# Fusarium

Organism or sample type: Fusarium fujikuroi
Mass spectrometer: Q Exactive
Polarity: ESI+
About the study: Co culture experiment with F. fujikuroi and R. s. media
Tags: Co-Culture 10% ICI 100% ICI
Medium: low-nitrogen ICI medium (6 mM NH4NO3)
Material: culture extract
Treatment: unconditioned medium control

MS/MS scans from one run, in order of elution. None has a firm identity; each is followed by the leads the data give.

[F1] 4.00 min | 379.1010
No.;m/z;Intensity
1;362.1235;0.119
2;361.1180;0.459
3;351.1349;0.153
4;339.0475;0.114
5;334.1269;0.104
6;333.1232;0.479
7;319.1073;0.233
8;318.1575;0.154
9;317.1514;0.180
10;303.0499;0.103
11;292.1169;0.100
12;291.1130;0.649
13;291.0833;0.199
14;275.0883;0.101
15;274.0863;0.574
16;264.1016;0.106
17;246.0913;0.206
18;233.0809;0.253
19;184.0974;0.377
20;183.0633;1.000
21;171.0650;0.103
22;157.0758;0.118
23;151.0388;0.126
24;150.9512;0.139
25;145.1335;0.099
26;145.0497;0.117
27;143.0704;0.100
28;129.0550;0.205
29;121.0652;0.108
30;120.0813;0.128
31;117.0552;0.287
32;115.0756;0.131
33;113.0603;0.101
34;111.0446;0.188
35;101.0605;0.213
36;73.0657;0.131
By mass alone: 157.0758 C10H9N2+, 120.0813 C8H10N+, 117.0552 C5H9O3+, 113.0603 C6H9O2+, 111.0446 C6H7O2+, 101.0605 C5H9O2+, 73.0657 C4H9O+.

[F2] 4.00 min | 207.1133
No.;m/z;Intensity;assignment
1;177.0550;0.031;
2;175.0757;0.058;
3;166.0864;0.021;
4;149.0795;0.108;
5;149.0609;0.025;
6;148.0759;1.000;C9H10NO+ loss of C2H5NO
7;147.0807;0.032;
8;135.0808;0.039;
9;130.0656;0.113;C9H8N+ loss of C2H7NO2
10;120.0811;0.074;C8H10N+ loss of C3H5NO2
11;115.9646;0.026;
12;115.0588;0.056;
13;114.0554;1.000;C5H8NO2+ loss of C6H7N
14;107.0497;0.059;C7H7O+
15;105.0705;0.052;C8H9+
16;84.9604;0.024;
17;72.0454;0.155;C3H6NO+
[M+H]+ of C11H14N2O2; best candidate, uncertain: N-Acetylkynuramine, CC(=O)NCCC(=O)c1ccccc1N.
Chance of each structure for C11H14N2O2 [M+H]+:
N-Acetylkynuramine, CC(=O)NCCC(=O)c1ccccc1N: 0.64
none of these: 0.36

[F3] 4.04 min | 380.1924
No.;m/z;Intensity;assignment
1;361.1188;0.141;
2;340.0502;0.207;
3;339.0475;1.000;
4;318.1565;0.224;C14H24NO7+ loss of C2H6O2
5;317.1504;0.289;
6;292.0881;0.077;
7;291.1138;0.244;
8;291.0836;0.407;
9;274.0857;0.197;
10;260.1277;0.076;C15H18NO3+
11;233.0812;0.142;C13H13O4+
12;221.0786;0.210;
13;201.0750;0.077;
14;191.0706;0.119;C11H11O3+
15;184.0973;0.883;C9H14NO3+
16;183.0636;0.656;
17;172.0977;0.275;C8H14NO3+
18;164.0706;0.248;C9H10NO2+
19;155.0704;0.135;C8H11O3+
20;151.0393;0.301;C8H7O3+
21;150.9509;0.142;
22;145.0498;0.149;C6H9O4+
23;143.0703;0.246;C7H11O3+
24;129.0551;0.417;C6H9O3+
25;123.0446;0.073;C7H7O2+
26;120.0814;0.134;
27;119.0529;0.196;
28;117.0550;0.452;C5H9O3+
29;115.0754;0.208;C6H11O2+
30;113.0599;0.181;C6H9O2+
31;111.0447;0.377;C6H7O2+
32;111.0056;0.073;
33;101.0605;0.526;C5H9O2+
34;101.0239;0.127;C4H5O3+
35;86.0971;0.078;
36;73.0660;0.302;C4H9O+
Best ion formula, uncertain: C16H30NO9+. A better scan would help confirm this.

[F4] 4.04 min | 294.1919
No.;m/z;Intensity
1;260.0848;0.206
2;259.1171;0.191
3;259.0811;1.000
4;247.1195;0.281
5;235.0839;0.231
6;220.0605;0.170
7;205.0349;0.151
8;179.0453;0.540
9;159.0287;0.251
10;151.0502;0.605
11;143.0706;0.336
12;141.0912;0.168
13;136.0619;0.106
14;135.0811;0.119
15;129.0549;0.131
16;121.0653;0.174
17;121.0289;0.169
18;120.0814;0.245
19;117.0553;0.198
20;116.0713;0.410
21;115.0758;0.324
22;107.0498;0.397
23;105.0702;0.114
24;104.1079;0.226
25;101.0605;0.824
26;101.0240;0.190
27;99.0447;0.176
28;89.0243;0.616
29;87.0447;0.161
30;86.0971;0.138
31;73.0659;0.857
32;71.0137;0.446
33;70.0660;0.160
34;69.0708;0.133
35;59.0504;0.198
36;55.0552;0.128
By mass alone: 117.0553 C5H9O3+, 116.0713 C5H10NO2+, 104.1079 C5H14NO+, 101.0605 C5H9O2+, 89.0243 C3H5O3+, 87.0447 C4H7O2+, 86.0971 C5H12N+, 73.0659 C4H9O+, 71.0137 C3H3O2+, 70.0660 C4H8N+, 69.0708 C5H9+, 55.0552 C4H7+. Possible markers: 104.1079 (choline), 70.0660 (proline immonium).

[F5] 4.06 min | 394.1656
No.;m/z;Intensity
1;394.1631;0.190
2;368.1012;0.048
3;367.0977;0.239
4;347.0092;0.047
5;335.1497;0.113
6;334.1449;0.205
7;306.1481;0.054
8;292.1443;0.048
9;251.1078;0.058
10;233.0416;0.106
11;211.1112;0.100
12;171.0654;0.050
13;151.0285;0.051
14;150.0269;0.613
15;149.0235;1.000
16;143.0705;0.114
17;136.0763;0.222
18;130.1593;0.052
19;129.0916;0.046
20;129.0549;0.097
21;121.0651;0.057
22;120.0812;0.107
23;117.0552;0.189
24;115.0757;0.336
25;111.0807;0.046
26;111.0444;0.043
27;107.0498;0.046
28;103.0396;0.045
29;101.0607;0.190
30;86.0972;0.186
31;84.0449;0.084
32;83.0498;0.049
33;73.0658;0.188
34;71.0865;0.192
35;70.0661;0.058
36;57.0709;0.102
Losses from the precursor: C2H4O2 to 334.1449. By mass alone: 130.1593 C8H20N+, 120.0812 C8H10N+, 117.0552 C5H9O3+, 101.0607 C5H9O2+, 86.0972 C5H12N+, 84.0449 C4H6NO+, 73.0658 C4H9O+, 71.0865 C5H11+, 70.0661 C4H8N+, 57.0709 C4H9+. Possible markers: 86.0972 (leucine or isoleucine immonium).

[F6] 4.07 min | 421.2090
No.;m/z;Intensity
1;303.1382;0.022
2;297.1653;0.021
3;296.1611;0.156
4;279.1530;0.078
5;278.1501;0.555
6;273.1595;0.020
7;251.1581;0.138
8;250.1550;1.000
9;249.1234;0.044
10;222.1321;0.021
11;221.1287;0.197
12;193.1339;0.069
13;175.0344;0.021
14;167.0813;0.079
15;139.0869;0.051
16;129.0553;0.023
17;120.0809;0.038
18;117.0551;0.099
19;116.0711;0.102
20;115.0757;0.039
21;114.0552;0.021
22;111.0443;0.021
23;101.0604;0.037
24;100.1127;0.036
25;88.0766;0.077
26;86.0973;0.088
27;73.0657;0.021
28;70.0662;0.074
By mass alone: 117.0551 C5H9O3+, 116.0711 C5H10NO2+, 88.0766 C4H10NO+, 86.0973 C5H12N+, 70.0662 C4H8N+.

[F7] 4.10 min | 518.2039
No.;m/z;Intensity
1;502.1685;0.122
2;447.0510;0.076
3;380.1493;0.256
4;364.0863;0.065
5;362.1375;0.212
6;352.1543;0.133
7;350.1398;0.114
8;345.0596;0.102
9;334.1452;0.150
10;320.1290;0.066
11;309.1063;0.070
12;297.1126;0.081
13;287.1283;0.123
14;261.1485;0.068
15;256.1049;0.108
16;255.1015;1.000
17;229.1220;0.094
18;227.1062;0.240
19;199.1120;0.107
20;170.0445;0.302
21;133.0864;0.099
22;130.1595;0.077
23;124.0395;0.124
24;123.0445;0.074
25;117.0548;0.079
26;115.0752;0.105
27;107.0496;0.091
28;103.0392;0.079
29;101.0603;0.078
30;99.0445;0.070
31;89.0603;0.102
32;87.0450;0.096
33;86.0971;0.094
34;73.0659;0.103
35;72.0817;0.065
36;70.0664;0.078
By mass alone: 130.1595 C8H20N+, 117.0548 C5H9O3+, 103.0392 C4H7O3+, 101.0603 C5H9O2+, 89.0603 C4H9O2+, 87.0450 C4H7O2+, 86.0971 C5H12N+, 73.0659 C4H9O+, 72.0817 C4H10N+. Ranked ion formulas (unconfirmed): C26H32NO10+, score 0.22.

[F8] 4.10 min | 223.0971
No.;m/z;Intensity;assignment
1;223.0964;1.000;precursor
2;206.1626;0.086;
3;200.9725;0.307;
4;199.9553;0.095;
5;191.0706;0.298;C11H11O3+ loss of CH4O
6;181.0865;0.142;C10H13O3+ loss of C2H2O
7;180.1019;0.099;
8;177.9568;0.200;
9;176.0709;0.300;
10;175.0628;0.162;
11;174.9941;0.064;
12;163.0755;0.375;C10H11O2+ loss of C2H4O2
13;159.9696;0.062;
14;156.9831;0.197;
15;155.9753;0.228;
16;155.9643;0.057;
17;149.0594;0.083;C9H9O2+ loss of C3H6O2
18;148.0399;0.090;
19;139.0756;0.081;C8H11O2+ loss of C4H4O2
20;137.9547;0.089;
21;137.0604;0.063;C8H9O2+ loss of C4H6O2
22;135.0809;0.388;C9H11O+ loss of C3H4O3
23;125.0602;0.057;C7H9O2+ loss of C5H6O2
24;123.0447;0.054;C7H7O2+
25;123.0207;0.053;
26;121.1016;0.141;C9H13+
27;121.0653;0.109;C8H9O+
28;121.0288;0.224;C7H5O2+
29;118.0326;0.103;
30;109.0291;0.090;C6H5O2+
31;107.0495;0.055;C7H7O+
32;103.0399;0.059;C4H7O3+
33;101.0604;0.078;C5H9O2+
34;93.0708;0.061;C7H9+
35;73.0659;0.095;C4H9O+
36;62.0196;0.437;
Best ion formula, uncertain: C12H15O4+.
